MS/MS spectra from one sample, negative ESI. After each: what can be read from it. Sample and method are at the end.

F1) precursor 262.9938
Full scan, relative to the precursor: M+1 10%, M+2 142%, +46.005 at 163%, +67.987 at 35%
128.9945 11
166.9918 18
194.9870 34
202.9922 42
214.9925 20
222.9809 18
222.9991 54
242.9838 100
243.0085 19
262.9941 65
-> Best ion formula, uncertain: C11HF6O-. Another ion of the same compound would help confirm this. Observed at 374 s. Collision energy 40.

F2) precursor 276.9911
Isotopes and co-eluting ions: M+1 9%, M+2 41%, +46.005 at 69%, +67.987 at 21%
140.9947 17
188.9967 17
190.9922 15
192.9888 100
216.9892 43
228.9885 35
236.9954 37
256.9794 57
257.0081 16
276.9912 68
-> Mass differences fit CH4S to 228.9885, C3H2O3 to 190.9922. Formula: undetermined. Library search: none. Observed at 368 s. Collision energy 40.

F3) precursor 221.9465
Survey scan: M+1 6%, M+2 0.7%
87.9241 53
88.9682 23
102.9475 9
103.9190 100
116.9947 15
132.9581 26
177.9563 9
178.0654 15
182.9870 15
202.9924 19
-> Likely inorganic or metal-containing ion. (p = 0.80). Observed at 369 s. Collision energy 40.

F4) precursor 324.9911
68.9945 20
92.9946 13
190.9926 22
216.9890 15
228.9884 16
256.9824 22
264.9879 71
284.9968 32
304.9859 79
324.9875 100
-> Likely metal adduct ion. (p = 0.73) The spectrum may be mixed. Observed at 375 s. Collision energy 40.

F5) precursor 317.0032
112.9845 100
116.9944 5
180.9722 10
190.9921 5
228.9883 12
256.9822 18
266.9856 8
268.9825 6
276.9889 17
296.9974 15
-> Formula: undetermined. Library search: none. The spectrum may be mixed. Observed at 376 s. Collision energy 40.

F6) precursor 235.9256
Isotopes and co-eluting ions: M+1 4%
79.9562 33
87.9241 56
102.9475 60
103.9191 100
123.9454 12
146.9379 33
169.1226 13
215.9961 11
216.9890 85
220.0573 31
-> Likely inorganic or metal-containing ion. (p = 0.80). Observed at 376 s. Collision energy 40.

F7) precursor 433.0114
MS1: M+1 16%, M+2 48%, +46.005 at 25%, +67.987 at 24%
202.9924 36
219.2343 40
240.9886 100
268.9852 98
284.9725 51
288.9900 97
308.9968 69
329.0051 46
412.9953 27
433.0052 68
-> Likely metal adduct ion. (p = 0.56). Observed at 369 s. Collision energy 40.

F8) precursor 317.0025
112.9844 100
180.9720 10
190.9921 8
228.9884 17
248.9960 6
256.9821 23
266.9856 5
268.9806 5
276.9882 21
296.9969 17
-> Ranked ion formulas (unconfirmed): C11H4F3N2O6-, score 0.69. The first would be C11H5F3N2O6 as [M-H]-. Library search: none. The spectrum may be mixed. Observed at 370 s. Collision energy 40.

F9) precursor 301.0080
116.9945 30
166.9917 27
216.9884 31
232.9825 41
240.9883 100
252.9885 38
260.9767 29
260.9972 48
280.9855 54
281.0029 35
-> Mass differences fit HF to 281.0029, C2H4O2 to 240.9883. Formula: undetermined. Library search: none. The spectrum may be mixed. Observed at 376 s. Collision energy 40.

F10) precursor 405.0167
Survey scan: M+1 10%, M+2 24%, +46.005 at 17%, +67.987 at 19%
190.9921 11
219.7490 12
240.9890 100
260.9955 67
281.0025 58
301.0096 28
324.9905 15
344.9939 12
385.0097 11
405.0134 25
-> Mass differences fit HF to 385.0097, C2H4O2 to 344.9939. Formula: undetermined. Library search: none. Observed at 369 s. Collision energy 40.

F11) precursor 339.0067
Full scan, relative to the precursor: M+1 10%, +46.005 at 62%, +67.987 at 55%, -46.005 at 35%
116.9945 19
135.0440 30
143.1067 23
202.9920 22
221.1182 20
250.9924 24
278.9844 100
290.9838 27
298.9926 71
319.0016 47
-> Mass differences fit HF to 319.0016, C2H4O2 to 278.9844. Formula: undetermined. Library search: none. Observed at 372 s. Collision energy 40.

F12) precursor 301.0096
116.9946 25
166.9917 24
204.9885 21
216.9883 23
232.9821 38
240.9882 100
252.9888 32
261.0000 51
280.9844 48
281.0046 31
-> Mass differences fit HF to 281.0046, C2H4O2 to 240.9882. Formula: undetermined. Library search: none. The spectrum may be mixed. Observed at 370 s. Collision energy 40.

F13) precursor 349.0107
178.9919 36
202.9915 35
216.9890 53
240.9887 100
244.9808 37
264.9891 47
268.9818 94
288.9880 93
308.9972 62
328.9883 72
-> Mass differences fit C2H4O2 to 288.9880. Formula: undetermined. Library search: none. The spectrum may be mixed. Observed at 369 s. Collision energy 40.

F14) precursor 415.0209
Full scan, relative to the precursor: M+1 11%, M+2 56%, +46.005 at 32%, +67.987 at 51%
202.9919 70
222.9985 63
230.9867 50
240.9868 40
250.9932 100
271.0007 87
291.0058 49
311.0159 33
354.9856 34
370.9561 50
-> Likely metal adduct ion. (p = 0.60). Observed at 368 s. Collision energy 40.

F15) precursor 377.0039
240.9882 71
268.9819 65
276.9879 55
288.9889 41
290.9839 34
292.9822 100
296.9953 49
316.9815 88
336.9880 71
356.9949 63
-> Likely metal adduct ion. (p = 0.53) The spectrum may be mixed. Observed at 374 s. Collision energy 40.

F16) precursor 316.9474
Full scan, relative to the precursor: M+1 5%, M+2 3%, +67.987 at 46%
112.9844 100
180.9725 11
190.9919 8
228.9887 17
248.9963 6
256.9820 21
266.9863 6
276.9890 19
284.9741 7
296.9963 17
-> Likely salt cluster ion: C5HO6F6Na2-. (p = 0.86). Observed at 372 s. Collision energy 40.

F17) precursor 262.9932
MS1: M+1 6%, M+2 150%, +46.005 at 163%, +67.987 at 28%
128.9947 13
166.9918 15
178.9919 6 C7F5- (loss of C4HFO)
194.9867 28 C7F5O- (loss of C4HF)
202.9922 32
214.9926 15
222.9810 14
222.9991 37
242.9842 100
262.9944 54 C11HF6O- precursor
-> Best ion formula, uncertain: C11HF6O-. Another ion of the same compound would help confirm this. (p = 0.71). Observed at 371 s. Collision energy 40.

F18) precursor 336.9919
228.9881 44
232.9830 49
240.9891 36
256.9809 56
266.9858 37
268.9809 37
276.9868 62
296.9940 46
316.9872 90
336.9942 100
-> Mass differences fit HF to 316.9872. Formula: undetermined. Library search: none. The spectrum may be mixed. Observed at 374 s. Collision energy 40.

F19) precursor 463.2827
78.9580 5 O3P-
135.0441 10 C8H7O2-
240.9895 4
255.0055 5
290.9838 6
295.2642 100 C19H35O2-
296.2690 4
318.9831 4
443.0102 5
463.2832 16 C23H44O7P- precursor
-> C23H44O7P-; most likely C23H45O7P as [M-H]-. No structure assigned. Class: Glycerophospholipids. A better scan would help confirm this. (p = 0.88) The spectrum may be mixed. Observed at 375 s. Collision energy 40.

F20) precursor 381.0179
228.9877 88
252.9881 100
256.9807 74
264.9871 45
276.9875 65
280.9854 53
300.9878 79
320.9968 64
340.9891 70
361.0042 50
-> Mass differences fit C2H4O2 to 320.9968. Ranked ion formulas (unconfirmed): C17H14ClO6S-, score 0.10. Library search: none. The spectrum may be mixed. Observed at 370 s. Collision energy 40.

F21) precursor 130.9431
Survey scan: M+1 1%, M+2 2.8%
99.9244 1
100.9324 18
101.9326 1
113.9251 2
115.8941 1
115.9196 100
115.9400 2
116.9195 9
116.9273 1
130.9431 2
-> Likely inorganic or metal-containing ion. (p = 0.80). Observed at 375 s. Collision energy 40.

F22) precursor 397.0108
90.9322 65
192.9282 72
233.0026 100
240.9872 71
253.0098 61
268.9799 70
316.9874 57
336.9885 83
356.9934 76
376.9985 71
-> Likely metal adduct ion. (p = 0.56) The spectrum may be mixed. Observed at 370 s. Collision energy 40.

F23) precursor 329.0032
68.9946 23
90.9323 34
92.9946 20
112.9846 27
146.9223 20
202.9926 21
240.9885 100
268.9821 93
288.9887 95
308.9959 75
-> Mass differences fit HF to 308.9959, C2H4O2 to 268.9821. Formula: undetermined. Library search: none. The spectrum may be mixed. Observed at 374 s. Collision energy 40.

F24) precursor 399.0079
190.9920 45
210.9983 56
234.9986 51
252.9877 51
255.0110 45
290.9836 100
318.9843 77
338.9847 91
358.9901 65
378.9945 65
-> Mass differences fit C2H4O2 to 338.9847. Ranked ion formulas (unconfirmed): C11H16N2O8PS2-, score 0.20; C13H11N4O7S2-, score 0.11. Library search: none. The spectrum may be mixed. Observed at 374 s. Collision energy 40.

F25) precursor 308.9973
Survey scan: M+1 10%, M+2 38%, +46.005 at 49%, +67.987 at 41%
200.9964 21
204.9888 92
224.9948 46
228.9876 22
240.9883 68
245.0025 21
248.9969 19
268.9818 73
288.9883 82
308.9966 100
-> Best ion formula, uncertain: C12H3F6O3-. Observed at 374 s. Collision energy 40.

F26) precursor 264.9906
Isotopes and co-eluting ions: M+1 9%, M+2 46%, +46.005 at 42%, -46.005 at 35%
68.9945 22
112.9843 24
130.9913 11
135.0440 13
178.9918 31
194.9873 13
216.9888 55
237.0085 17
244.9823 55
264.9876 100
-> Mass differences fit HF to 244.9823, CH4S to 216.9888, C3H2O3 to 178.9918. Formula: undetermined. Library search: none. Observed at 371 s. Collision energy 40.

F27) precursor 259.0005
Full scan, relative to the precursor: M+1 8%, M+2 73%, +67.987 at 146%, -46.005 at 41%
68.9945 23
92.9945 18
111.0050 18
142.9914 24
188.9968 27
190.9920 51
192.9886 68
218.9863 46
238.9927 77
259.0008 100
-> Best ion formula, uncertain: C8H4F5O4-. Another ion of the same compound would help confirm this. Observed at 374 s. Collision energy 40.

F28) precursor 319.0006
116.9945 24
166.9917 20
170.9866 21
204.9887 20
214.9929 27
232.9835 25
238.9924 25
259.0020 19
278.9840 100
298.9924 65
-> Mass differences fit HF to 298.9924. Formula: undetermined. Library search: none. The spectrum may be mixed. Observed at 371 s. Collision energy 40.

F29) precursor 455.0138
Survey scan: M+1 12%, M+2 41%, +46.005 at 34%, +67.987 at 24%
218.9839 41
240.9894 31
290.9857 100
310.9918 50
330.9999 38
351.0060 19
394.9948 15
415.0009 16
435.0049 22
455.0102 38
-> Mass differences fit HF to 435.0049, C2H4O2 to 394.9948. Formula: undetermined. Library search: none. Observed at 371 s. Collision energy 40.

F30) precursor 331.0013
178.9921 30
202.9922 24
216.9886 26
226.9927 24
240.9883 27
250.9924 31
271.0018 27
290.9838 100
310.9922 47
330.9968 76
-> Likely metal adduct ion. (p = 0.56) The spectrum may be mixed. Observed at 371 s. Collision energy 40.

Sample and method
Sample origin: Edwardsiella tarda
MS platform: Agilent 6470A
Preparation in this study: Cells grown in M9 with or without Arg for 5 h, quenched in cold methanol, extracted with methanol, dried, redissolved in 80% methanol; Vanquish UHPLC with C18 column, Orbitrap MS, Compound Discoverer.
Strain: ATCC 15947
Material: Bacterial cells
Time: 5 h
Treatment: exogenous L-arginine
Medium: M9 minimal medium
Data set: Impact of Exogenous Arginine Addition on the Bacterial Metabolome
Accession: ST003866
